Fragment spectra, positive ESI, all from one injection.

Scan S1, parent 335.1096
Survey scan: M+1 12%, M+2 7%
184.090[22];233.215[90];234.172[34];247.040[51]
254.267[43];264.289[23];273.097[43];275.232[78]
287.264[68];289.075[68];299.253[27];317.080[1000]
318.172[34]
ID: Best ion formula, uncertain: C12H24KO8+. This ion alone may not settle the call. Much of the strong signal is not assigned to this ion. Retention 30.9 min. CE 35.

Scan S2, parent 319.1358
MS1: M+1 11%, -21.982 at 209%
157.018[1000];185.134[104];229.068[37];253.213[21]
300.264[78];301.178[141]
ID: Best ion formula, uncertain: C12H24NaO8+. This ion alone may not settle the call. Much of the strong signal is not assigned to this ion. Retention 31.0 min. CE 35.

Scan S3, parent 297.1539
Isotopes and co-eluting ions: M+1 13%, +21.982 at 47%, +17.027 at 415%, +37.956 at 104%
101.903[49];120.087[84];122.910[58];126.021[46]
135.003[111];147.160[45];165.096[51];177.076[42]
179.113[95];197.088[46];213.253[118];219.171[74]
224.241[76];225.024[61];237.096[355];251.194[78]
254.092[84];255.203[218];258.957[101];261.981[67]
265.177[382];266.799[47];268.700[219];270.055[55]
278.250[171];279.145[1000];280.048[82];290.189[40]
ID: Best ion formula, uncertain: C12H25O8+. Retention 31.0 min. CE 35.
Peaks:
- 177.076 = C7H13O5+
- 237.096 = C9H17O7+ loss of C3H8O
- 279.145 = C12H23O7+ loss of H2O

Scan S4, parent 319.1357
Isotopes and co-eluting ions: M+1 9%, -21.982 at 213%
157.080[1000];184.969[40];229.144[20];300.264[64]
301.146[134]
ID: Best ion formula, uncertain: C12H24NaO8+. This ion alone may not settle the call. Much of the strong signal is not assigned to this ion. Retention 31.0 min. CE 35.

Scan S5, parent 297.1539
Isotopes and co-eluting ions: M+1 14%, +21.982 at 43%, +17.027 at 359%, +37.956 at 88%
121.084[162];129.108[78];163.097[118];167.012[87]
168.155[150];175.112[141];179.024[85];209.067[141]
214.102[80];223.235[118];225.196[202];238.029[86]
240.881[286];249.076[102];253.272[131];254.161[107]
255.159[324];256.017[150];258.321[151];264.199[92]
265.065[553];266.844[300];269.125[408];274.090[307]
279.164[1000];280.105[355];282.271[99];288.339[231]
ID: Best ion formula, uncertain: C12H25O8+. A better scan would help confirm this. Much of the strong signal is not assigned to this ion. Retention 31.0 min. CE 35.

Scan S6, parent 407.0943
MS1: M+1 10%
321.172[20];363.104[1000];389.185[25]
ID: Ranked ion formulas (unconfirmed): C12H24O13P+, score 0.40; C17H20NaO10+, score 0.11. Neutral losses: CO2 to 363.104. Retention 31.8 min. CE 35.

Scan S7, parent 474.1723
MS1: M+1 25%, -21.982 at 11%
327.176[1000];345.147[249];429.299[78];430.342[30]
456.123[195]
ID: Ranked ion formulas (unconfirmed): C20H32N3O6S2+, score 0.09. Retention 31.8 min. CE 35.

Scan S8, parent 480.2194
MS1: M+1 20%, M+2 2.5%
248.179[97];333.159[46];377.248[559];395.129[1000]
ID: Ranked ion formulas (unconfirmed): C20H38N3O6S2+, score 0.30. Retention 32.3 min. CE 35.

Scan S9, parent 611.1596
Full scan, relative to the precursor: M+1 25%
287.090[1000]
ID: The ion is C27H31O16+. A better scan would help confirm this. Retention 32.4 min. CE 35.

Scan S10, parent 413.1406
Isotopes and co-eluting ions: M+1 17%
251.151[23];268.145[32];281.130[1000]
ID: Best ion formula, uncertain: C15H21N6O8+. A better scan would help confirm this. Much of the strong signal is not assigned to this ion. Retention 32.4 min. CE 35.

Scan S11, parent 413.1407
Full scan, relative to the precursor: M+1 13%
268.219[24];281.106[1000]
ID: Best ion formula, uncertain: C15H21N6O8+. A better scan would help confirm this. Much of the strong signal is not assigned to this ion. Retention 32.4 min. CE 35.

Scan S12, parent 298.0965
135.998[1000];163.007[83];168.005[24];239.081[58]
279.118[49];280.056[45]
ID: Not annotated. Retention 32.5 min. CE 35.

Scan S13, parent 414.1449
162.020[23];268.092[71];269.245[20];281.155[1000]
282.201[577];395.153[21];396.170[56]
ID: Best ion formula, uncertain: C15H21N6O8+. The selected precursor is its M+1 isotope peak. Retention 32.5 min. CE 35.

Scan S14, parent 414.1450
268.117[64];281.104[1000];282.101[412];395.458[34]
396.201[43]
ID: Best ion formula, uncertain: C15H21N6O8+. The selected precursor is its M+1 isotope peak. Retention 32.6 min. CE 35.

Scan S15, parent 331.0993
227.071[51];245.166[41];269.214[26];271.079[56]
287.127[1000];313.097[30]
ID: Ranked ion formulas (unconfirmed): C18H19O4S+, score 0.79. Top candidate: [M+H]+ of C18H18O4S. If C18H19O4S+: main product ions: 287.127 C17H19O4+, 271.079 C16H15O2S+, 227.071 C14H11O3+. Retention 33.1 min. CE 35.

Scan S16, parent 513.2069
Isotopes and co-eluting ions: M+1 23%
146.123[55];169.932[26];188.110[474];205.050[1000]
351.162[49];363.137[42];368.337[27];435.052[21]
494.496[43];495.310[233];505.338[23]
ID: Not annotated. Retention 33.4 min. CE 35.

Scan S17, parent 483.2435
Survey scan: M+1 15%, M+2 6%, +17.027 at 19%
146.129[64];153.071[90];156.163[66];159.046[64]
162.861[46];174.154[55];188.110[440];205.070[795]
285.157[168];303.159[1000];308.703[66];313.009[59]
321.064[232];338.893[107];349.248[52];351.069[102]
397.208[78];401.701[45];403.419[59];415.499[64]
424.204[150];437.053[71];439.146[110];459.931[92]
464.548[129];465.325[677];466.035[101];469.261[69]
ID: Small ions: 153.071 C12H9+, 146.129 C6H16N3O+. Retention 33.6 min. CE 35.

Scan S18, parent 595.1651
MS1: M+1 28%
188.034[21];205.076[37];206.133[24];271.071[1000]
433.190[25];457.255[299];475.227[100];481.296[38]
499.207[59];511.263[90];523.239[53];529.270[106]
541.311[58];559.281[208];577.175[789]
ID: Best ion formula, uncertain: C27H31O15+. A better scan would help confirm this. Much of the strong signal is not assigned to this ion. Retention 33.7 min. CE 35.

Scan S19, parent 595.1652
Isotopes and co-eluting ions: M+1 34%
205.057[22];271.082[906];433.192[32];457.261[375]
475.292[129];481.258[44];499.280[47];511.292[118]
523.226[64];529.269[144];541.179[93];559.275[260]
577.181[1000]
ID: Best ion formula, uncertain: C27H31O15+. Much of the strong signal is not assigned to this ion. Retention 33.7 min. CE 35.

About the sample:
Listed for the study as a whole: Petroselinum crispum, blank sample
Instrument: LTQ-FT (Thermo Fisher Scientific)
Sample: tissue: shoot; cultivar: Paramount; treatment: cultivation shelf grown; organism: Petroselinum crispum
Study: LC-MS analysis of parsley
Accession: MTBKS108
